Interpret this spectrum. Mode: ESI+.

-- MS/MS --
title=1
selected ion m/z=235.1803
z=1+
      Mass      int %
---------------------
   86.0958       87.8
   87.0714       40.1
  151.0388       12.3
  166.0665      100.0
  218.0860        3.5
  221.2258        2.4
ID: Ion formula probably C14H23N2O+. Some main peaks are unassigned, so the spectrum may be mixed. Retention time: 10.5 min. Collision energy 35.

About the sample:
Listed for the study as a whole: Jatropha curcas, blank sample
Instrument: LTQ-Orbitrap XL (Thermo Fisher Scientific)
Sample metadata: dev stage: stage 1 (female flower-buds); tissue: fruit; organism: Jatropha curcas; isolate: KDRI2022_SE15_JC0001
Study: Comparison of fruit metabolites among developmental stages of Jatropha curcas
